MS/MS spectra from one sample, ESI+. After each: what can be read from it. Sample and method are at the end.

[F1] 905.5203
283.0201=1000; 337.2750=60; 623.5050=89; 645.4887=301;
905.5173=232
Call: Ion formula C47H79NaO13P+; adduct and structure open. Observed at 7.1 min. Energy setting: 25.

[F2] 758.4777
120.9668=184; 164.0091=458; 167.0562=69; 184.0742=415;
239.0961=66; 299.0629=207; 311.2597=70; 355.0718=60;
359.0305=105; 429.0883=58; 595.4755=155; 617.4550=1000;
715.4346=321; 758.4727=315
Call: Ion formula C41H70NNaO8P+; adduct and structure open. Observed at 7.5 min. Energy setting: 25.

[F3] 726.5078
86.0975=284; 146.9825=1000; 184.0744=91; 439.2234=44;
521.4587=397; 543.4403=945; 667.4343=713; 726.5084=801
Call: Ion C38H74NNaO8P+, likely [M+Na]+ of C38H74NO8P; structure open. Observed at 7.8 min. Energy setting: 25.
Fragment ions: 726.5084 C38H74NNaO8P+ (precursor) | 667.4343 C35H65NaO8P+ (loss of C3H9N) | 146.9825 C2H5NaO4P+ | 86.0975 C5H12N+

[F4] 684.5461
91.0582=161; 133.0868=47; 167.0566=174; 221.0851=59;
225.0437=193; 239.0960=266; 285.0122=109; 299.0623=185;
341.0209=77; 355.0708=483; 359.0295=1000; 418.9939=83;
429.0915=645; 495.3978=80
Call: Likely siloxane background ion. The spectrum may be mixed. Observed at 6.5 min. Energy setting: 25.

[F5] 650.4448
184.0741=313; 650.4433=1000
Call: A weak lead: PC 25:1;O, C33H64NO9P, [M+H]+. A better scan would help confirm this. Observed at 6.5 min. Energy setting: 25.
Fragment ions: 650.4433 C33H65NO9P+ (precursor) | 184.0741 C5H15NO4P+

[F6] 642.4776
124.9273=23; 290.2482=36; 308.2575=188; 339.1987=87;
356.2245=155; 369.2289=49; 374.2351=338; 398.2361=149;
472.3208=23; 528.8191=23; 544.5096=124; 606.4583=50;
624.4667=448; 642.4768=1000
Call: Tentatively Sulfobacin A, CC(C)CCCCCCCCCCCC(O)CC(=O)NC(CS(=O)(=O)O)C(O)CCCCCCCCCCCC(C)C or a related isomer (C34H69NO6S, [M+Na]+). Observed at 7.0 min. Energy setting: 25.
Fragment ions: 642.4768 C34H69NNaO6S+ (precursor) | 624.4667 C34H67NNaO5S+ (loss of H2O) | 544.5096 C34H67NNaO2+ (loss of H2O4S) | 398.2361 C19H37NNaO4S+ | 369.2289 C18H34NaO6+ | 356.2245 C17H35NNaO3S+ | 308.2575 C17H35NNaO2+ | 290.2482 C17H33NNaO+
Structure candidates for C34H69NO6S [M+Na]+, most likely first: 0.52 Sulfobacin A, CC(C)CCCCCCCCCCCC(O)CC(=O)NC(CS(=O)(=O)O)C(O)CCCCCCCCCCCC(C)C | 0.48 something else

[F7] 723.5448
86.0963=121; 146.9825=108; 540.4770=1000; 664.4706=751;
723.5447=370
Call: Ion formula C39H77N2NaO6P+; adduct and structure open. Observed at 7.7 min. Energy setting: 25.

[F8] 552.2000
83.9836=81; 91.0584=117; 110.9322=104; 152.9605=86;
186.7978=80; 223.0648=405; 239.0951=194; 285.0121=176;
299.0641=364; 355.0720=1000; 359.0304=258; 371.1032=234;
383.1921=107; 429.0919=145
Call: Likely siloxane background ion. Observed at 6.7 min. Energy setting: 25.

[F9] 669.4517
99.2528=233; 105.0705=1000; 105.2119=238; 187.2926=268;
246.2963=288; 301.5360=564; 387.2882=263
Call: Tentative composition C39H66KO6+. This ion alone may not settle the call. Some main peaks are unassigned, so the spectrum may be mixed. Observed at 6.5 min. Energy setting: 25.

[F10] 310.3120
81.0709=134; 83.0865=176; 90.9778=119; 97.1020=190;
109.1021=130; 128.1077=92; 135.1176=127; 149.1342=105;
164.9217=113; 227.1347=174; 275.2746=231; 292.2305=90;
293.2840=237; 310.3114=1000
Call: Ion C20H40NO+, likely [M+H]+ of C20H39NO; structure open. Observed at 6.7 min. Energy setting: 25.
Fragment ions: 310.3114 C20H40NO+ (precursor) | 275.2746 C20H35+ (loss of H2O + NH3) | 149.1342 C11H17+ | 135.1176 C10H15+ | 128.1077 C7H14NO+ | 109.1021 C8H13+ | 97.1020 C7H13+ | 83.0865 C6H11+ | 81.0709 C6H9+

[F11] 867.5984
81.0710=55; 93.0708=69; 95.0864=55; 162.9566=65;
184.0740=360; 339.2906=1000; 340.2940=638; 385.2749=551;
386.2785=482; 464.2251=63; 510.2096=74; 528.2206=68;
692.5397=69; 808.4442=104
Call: Tentative composition C48H85NO10P+. What was isolated is the M+1 isotope of that ion. Observed at 7.2 min. Energy setting: 25.

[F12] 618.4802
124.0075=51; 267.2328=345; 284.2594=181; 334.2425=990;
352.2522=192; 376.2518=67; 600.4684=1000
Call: Ion C34H68NO6S+, likely [M+H]+ of C34H67NO6S; structure open. Observed at 6.8 min. Energy setting: 25.
Fragment ions: 600.4684 C34H66NO5S+ (loss of H2O) | 334.2425 C17H36NO3S+ | 124.0075 C2H6NO3S+
Structure candidates for C34H67NO6S [M+H]+, most likely first: 0.10 CC(C)CCCCCCCCCCCC(=O)CC(=O)NC(CS(=O)(=O)O)C(O)CCCCCCCCCCCC(C)C (in silico) | 0.90 something else

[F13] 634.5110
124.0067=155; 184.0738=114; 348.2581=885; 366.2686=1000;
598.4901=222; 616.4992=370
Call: Tentative composition C35H72NO6S+. Observed at 7.8 min. Energy setting: 25.

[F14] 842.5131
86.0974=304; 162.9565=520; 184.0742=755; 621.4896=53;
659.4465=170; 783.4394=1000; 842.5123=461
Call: Ion formula C46H78KNO8P+; adduct and structure open. This ion alone may not settle the call. Observed at 7.6 min. Energy setting: 25.
Fragment ions: 842.5123 C46H78KNO8P+ (precursor) | 162.9565 C2H5KO4P+ | 86.0974 C5H12N+

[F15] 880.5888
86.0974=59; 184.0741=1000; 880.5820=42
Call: Tentative composition C52H83NO8P+. Observed at 7.7 min. Energy setting: 25.
Fragment ions: 184.0741 C5H15NO4P+ | 86.0974 C5H12N+

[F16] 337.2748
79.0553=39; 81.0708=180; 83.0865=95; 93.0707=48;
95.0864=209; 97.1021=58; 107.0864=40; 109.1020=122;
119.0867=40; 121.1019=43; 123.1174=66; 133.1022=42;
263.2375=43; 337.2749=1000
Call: Ion C21H37O3+, likely [M+H-H2O]+ of C21H38O4; structure open. Observed at 7.7 min. Energy setting: 25.
Fragment ions: 337.2749 C21H37O3+ (precursor) | 133.1022 C10H13+ | 123.1174 C9H15+ | 121.1019 C9H13+ | 119.0867 C9H11+ | 109.1020 C8H13+ | 107.0864 C8H11+ | 97.1021 C7H13+ | 95.0864 C7H11+ | 93.0707 C7H9+ | 83.0865 C6H11+ | 81.0708 C6H9+ | 79.0553 C6H7+

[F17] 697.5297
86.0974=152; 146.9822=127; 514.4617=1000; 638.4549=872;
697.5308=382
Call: Ion formula C37H75N2NaO6P+; adduct and structure open. Observed at 7.6 min. Energy setting: 25.
Fragment ions: 697.5308 C37H75N2NaO6P+ (precursor) | 638.4549 C34H66NNaO6P+ (loss of C3H9N) | 86.0974 C5H12N+

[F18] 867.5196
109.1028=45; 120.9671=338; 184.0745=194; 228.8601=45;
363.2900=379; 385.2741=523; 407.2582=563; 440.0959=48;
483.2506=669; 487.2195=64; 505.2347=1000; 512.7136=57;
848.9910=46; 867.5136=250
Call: Ion formula C48H77NaO10P+; adduct and structure open. This ion alone may not settle the call. Observed at 6.7 min. Energy setting: 25.
Fragment ions: 867.5136 C48H77NaO10P+ (precursor) | 483.2506 C23H41NaO7P+ | 363.2900 C21H40NaO3+ | 184.0745 C9H12O4+• | 109.1028 C8H13+

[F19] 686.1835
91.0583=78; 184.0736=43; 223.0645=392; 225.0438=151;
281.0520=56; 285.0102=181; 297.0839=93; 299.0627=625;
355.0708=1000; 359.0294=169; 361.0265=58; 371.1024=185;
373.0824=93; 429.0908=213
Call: Likely siloxane background ion. Observed at 7.9 min. Energy setting: 25.

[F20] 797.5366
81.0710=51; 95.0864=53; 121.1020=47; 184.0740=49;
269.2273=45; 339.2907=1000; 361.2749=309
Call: Ion formula C44H78O10P+; adduct and structure open. Observed at 7.5 min. Energy setting: 25.

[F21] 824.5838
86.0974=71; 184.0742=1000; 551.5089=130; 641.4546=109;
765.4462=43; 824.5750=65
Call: Likely the lipid PC 38:5;O (C46H82NO9P, [M+H]+). Observed at 7.0 min. Energy setting: 25.
Fragment ions: 551.5089 C35H67O4+ | 184.0742 C5H15NO4P+ | 86.0974 C5H12N+

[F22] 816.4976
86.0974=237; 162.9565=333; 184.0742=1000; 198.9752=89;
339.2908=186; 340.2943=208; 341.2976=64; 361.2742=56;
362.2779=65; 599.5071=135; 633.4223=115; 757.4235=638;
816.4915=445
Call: Likely the lipid PC 36:6 (C44H76NO8P, [M+K]+). This ion alone may not settle the call. Observed at 7.5 min. Energy setting: 25.
Fragment ions: 816.4915 C44H76KNO8P+ (precursor) | 599.5071 C39H67O4+ | 162.9565 C2H5KO4P+ | 86.0974 C5H12N+

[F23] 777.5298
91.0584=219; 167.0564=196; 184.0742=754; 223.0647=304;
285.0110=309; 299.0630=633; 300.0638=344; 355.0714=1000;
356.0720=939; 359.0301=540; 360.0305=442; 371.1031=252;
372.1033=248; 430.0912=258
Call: Tentative composition C42H76NNaO8P+. What was isolated is the M+1 isotope of that ion. The spectrum may be mixed. Observed at 7.1 min. Energy setting: 25.

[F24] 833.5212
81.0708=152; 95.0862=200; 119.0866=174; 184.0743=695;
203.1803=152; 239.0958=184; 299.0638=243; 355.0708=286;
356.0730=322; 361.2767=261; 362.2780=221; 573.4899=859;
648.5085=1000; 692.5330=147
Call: Low-mass fragments fit 119.0866 C9H11+, 95.0862 C7H11+, 81.0708 C6H9+. No formula scored well. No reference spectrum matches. Observed at 7.0 min. Energy setting: 25.

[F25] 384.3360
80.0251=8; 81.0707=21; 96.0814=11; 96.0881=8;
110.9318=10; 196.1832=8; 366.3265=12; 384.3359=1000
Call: Ion formula C27H43O+; adduct and structure open. What was isolated is the M+1 isotope of that ion. Observed at 7.3 min. Energy setting: 25.

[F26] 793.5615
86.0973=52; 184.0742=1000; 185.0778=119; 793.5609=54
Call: Tentative composition C45H79NO8P+. Observed at 7.8 min. Energy setting: 25.

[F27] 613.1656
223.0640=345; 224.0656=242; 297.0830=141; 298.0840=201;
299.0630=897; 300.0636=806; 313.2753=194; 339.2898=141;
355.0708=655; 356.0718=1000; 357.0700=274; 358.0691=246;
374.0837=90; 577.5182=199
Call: Likely siloxane background ion. A better scan would help confirm this. Observed at 6.7 min. Energy setting: 25.

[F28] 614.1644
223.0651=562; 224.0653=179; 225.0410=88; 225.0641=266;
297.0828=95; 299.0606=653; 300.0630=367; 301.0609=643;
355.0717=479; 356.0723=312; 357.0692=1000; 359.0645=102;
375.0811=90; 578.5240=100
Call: Likely siloxane background ion. Observed at 6.8 min. Energy setting: 25.

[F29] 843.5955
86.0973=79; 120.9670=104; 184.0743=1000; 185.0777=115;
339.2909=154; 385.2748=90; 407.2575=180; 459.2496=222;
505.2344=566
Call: Likely the lipid PC 38:4;O2 (C46H84NO10P, [M+H]+). What was isolated is the M+1 isotope of that ion. The spectrum may be mixed. Observed at 7.3 min. Energy setting: 25.

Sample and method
Acquired on: Thermo Q Exactive Plus Orbitrap
Method: positive mode, reversed phase C18
Run type: pooled QC
Sample: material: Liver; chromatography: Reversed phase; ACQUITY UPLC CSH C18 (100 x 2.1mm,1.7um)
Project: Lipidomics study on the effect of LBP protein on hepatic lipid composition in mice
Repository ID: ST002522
